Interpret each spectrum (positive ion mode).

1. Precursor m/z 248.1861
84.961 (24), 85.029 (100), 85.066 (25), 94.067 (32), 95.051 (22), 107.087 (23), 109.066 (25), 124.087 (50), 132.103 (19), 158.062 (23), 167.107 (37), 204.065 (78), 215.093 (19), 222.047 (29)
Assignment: Tentative composition C12H26NO4+. This scan alone may not settle the call. RT 36 s.

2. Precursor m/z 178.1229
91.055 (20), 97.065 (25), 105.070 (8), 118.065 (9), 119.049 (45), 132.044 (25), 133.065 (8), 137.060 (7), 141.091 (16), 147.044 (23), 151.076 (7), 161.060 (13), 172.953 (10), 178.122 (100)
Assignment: Tentative composition C11H16NO+. RT 42 s.

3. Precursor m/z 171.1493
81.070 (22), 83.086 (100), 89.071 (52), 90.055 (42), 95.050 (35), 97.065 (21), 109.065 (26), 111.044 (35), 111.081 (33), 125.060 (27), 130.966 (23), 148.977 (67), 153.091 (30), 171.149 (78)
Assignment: Tentative composition C9H19N2O+. Some main peaks are unassigned, so the spectrum may be mixed. RT 41 s.

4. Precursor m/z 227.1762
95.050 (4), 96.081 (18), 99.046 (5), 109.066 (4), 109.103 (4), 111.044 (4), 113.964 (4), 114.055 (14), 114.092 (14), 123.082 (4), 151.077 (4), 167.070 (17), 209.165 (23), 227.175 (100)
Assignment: The ion is C12H23N2O2+. This scan alone may not settle the call. RT 43 s.

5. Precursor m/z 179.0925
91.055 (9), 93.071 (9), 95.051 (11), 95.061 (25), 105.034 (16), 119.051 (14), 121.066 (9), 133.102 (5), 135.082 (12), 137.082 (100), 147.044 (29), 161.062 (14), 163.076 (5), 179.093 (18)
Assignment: Tentative composition C8H11N4O+. This scan alone may not settle the call. (p = 0.78). RT 19 s.
Peaks: 95.061 = C5H7N2+ (loss of C3H4N2O) | 137.082 = C6H9N4+ (loss of C2H2O) | 179.093 = precursor

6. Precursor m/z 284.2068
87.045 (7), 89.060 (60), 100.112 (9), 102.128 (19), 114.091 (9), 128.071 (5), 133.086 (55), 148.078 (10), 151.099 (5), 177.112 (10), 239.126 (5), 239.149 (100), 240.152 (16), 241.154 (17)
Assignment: [M+NH4]+ of C12H26O6; best candidate, uncertain: 3,6,9,12,15-Pentaoxaheptadecan-1-ol, CCOCCOCCOCCOCCOCCO. Class: Organooxygen compounds. (p = 0.52). RT 44 s.
Possible structures for C12H26O6 [M+NH4]+ (probability): 3,6,9,12,15-Pentaoxaheptadecan-1-ol, CCOCCOCCOCCOCCOCCO 52% | something else 48%
Peaks: 87.045 = C4H7O2+ | 89.060 = C4H9O2+ | 133.086 = C6H13O3+ | 239.149 = C10H23O6+ (loss of C2H7N)

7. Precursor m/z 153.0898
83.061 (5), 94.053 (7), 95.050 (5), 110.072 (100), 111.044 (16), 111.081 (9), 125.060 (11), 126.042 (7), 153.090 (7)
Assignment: Ion C9H13O2+, likely [M+H]+ of C9H12O2; structure open. RT 15 s.

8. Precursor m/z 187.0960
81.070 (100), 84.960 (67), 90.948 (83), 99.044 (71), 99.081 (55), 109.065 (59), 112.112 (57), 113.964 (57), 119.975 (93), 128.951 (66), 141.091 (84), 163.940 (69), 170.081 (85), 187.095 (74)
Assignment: Precursor loses CH2O2 to 141.091. Fragments with one fitting formula: 141.091 C8H13O2+, 109.065 C7H9O+, 99.081 C6H11O+, 99.044 C5H7O2+, 81.070 C6H9+. RT 32 s.

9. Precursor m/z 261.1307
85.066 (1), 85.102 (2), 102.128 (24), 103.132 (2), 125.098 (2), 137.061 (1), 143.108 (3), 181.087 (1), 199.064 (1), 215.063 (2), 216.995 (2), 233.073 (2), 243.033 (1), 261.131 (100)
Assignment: Tentative composition C10H22NaO6+. Another ion of the same compound would help confirm this. RT 46 s.

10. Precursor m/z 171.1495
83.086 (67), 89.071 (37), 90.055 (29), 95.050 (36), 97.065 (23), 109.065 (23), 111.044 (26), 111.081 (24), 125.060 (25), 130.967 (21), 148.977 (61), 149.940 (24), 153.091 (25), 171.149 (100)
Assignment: Tentative composition C9H19N2O+. This scan alone may not settle the call. Some main peaks are unassigned, so the spectrum may be mixed. RT 35 s.

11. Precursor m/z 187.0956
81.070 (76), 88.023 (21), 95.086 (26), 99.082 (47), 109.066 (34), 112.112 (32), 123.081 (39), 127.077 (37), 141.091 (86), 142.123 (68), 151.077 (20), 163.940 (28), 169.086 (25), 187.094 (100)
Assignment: Precursor loses H2O to 169.086, CH2O2 to 141.091, CH2O2 + H2O to 123.081. Fragments with one fitting formula: 141.091 C8H13O2+, 123.081 C8H11O+, 95.086 C7H11+, 81.070 C6H9+. RT 44 s.

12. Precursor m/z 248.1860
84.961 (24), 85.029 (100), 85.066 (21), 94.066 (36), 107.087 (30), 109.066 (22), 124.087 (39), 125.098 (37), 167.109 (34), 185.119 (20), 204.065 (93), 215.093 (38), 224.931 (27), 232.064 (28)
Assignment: Tentative composition C12H26NO4+. This scan alone may not settle the call. RT 42 s.

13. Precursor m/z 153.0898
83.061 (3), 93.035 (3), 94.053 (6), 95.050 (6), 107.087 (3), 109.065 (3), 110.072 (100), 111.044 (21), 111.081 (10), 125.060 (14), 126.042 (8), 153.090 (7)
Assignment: Ion C9H13O2+, likely [M+H]+ of C9H12O2; structure open. RT 25 s.

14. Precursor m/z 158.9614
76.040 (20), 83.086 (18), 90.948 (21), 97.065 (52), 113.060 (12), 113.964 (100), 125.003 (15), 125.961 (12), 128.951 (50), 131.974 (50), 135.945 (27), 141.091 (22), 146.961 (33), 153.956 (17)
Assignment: Reads as inorganic or metal-containing ion. (p = 0.80). RT 39 s.

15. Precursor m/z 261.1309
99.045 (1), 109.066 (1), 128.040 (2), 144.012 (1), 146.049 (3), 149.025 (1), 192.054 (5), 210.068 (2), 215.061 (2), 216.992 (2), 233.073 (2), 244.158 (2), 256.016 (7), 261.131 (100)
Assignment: Tentative composition C10H22NaO6+. Another ion of the same compound would help confirm this. RT 35 s.

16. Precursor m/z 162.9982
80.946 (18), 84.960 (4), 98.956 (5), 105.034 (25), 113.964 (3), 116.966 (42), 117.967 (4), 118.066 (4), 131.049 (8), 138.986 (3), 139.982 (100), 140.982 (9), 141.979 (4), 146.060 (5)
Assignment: Reads as inorganic or metal-containing ion. (p = 0.80). RT 38 s.

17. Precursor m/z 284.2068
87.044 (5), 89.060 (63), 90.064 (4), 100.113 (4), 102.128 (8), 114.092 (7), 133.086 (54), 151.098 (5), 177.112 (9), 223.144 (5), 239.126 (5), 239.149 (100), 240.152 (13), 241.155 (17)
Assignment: [M+NH4]+ of C12H26O6; best candidate, uncertain: 3,6,9,12,15-Pentaoxaheptadecan-1-ol, CCOCCOCCOCCOCCOCCO. (p = 0.53). RT 38 s.
Possible structures for C12H26O6 [M+NH4]+ (probability): 3,6,9,12,15-Pentaoxaheptadecan-1-ol, CCOCCOCCOCCOCCOCCO 53% | something else 47%
Peaks: 87.044 = C4H7O2+ | 89.060 = C4H9O2+ | 133.086 = C6H13O3+ | 239.149 = C10H23O6+ (loss of C2H7N)

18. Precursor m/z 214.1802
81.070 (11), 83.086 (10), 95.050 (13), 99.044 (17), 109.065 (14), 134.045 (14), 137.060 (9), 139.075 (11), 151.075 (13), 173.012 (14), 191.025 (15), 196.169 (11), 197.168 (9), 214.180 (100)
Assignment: The ion is C12H24NO2+. RT 34 s.

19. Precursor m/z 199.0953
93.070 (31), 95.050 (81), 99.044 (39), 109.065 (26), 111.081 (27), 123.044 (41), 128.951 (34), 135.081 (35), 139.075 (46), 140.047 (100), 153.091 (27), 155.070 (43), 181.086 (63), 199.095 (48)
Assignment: Ion C10H15O4+, likely [M+H]+ of C10H14O4; structure open. This scan alone may not settle the call. (p = 0.76). RT 37 s.
Peaks: 93.070 = C7H9+ | 95.050 = C6H7O+ | 99.044 = C5H7O2+ | 109.065 = C7H9O+ (loss of C3H6O3) | 111.081 = C7H11O+ (loss of C3H4O3) | 123.044 = C7H7O2+ (loss of C3H8O2) | 135.081 = C9H11O+ (loss of CH2O2 + H2O) | 139.075 = C8H11O2+ (loss of C2H4O2) | 140.047 = C7H8O3+• | 153.091 = C9H13O2+ (loss of CH2O2) | 155.070 = C8H11O3+ (loss of C2H4O) | 181.086 = C10H13O3+ (loss of H2O) | 199.095 = precursor

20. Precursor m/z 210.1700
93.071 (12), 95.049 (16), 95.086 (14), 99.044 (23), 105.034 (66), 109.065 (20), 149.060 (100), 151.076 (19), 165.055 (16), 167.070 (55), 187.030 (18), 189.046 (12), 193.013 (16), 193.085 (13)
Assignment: No annotation. RT 46 s.

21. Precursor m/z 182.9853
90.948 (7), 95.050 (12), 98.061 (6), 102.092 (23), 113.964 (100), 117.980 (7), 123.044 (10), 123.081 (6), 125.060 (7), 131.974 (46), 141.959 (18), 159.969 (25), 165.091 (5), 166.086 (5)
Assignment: Likely iron adduct ion: FeC5H7N2O2+. (p = 0.70). RT 34 s.

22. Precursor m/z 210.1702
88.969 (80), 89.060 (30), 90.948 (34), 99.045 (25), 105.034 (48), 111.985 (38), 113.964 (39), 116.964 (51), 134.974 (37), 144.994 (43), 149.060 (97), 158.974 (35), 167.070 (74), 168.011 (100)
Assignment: Unknown. RT 35 s.

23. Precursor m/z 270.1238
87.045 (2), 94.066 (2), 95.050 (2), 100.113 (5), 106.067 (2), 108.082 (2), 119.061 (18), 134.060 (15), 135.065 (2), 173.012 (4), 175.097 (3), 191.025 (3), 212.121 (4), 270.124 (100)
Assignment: Ion C15H16N3O2+, likely [M+H]+ of C15H15N3O2; structure open. Class: Benzene and substituted derivatives. (p = 0.83). RT 35 s.
Peaks: 87.045 = C4H7O2+ | 119.061 = C7H7N2+ | 134.060 = C8H8NO+ | 270.124 = precursor

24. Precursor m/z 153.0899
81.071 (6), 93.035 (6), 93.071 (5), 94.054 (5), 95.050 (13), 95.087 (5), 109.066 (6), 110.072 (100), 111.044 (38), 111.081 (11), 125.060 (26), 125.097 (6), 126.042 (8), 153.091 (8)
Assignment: Ion C9H13O2+, likely [M+H]+ of C9H12O2; structure open. RT 30 s.

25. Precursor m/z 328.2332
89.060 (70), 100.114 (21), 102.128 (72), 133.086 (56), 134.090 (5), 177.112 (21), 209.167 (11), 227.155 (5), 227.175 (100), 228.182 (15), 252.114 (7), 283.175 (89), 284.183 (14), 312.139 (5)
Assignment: Tentative composition C14H34NO7+. Class: Organooxygen compounds. (p = 0.78). RT 43 s.
Peaks: 89.060 = C4H9O2+ | 133.086 = C6H13O3+ | 177.112 = C8H17O4+ | 283.175 = C12H27O7+ (loss of C2H7N)

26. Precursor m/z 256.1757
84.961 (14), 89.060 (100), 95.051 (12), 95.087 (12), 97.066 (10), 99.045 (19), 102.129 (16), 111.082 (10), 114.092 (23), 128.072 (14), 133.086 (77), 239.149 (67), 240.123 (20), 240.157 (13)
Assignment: Tentative composition C10H26NO6+. (p = 0.83). RT 42 s.
Possible structures for C10H22O6 [M+NH4]+ (probability): pentaethylene glycol, OCCOCCOCCOCCOCCO 19% | something else 81%
Peaks: 89.060 = C4H9O2+ | 99.045 = C5H7O2+ | 114.092 = C6H12NO+ | 133.086 = C6H13O3+ | 239.149 = C10H23O6+ (loss of NH3)

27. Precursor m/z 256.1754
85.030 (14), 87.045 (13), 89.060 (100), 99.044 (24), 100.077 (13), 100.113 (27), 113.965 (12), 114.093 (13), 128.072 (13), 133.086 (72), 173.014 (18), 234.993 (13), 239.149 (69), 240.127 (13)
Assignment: Tentative composition C10H26NO6+. (p = 0.79). RT 34 s.
Possible structures for C10H22O6 [M+NH4]+ (probability): pentaethylene glycol, OCCOCCOCCOCCOCCO 15% | something else 85%
Peaks: 89.060 = C4H9O2+ | 99.044 = C5H7O2+ | 100.113 = C6H14N+ | 133.086 = C6H13O3+ | 239.149 = C10H23O6+ (loss of NH3)

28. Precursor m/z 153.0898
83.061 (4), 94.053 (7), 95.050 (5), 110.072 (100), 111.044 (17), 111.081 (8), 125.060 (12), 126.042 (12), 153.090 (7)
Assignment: Ion C9H13O2+, likely [M+H]+ of C9H12O2; structure open. RT 20 s.

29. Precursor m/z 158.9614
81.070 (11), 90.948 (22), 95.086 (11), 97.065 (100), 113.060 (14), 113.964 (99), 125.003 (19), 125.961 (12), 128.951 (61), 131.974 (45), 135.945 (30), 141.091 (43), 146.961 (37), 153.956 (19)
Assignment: Likely iron adduct ion: FeC3H5NO3+. (p = 0.97). RT 45 s.

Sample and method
Organism listed for the study: Bike
Acquired on: Q Exactive
Study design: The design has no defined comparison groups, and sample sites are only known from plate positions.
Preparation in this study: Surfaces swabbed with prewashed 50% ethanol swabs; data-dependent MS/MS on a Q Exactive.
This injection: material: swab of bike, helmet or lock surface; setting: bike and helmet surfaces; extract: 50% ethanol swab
Data set: Wide MS Course Human Habitat Group 1
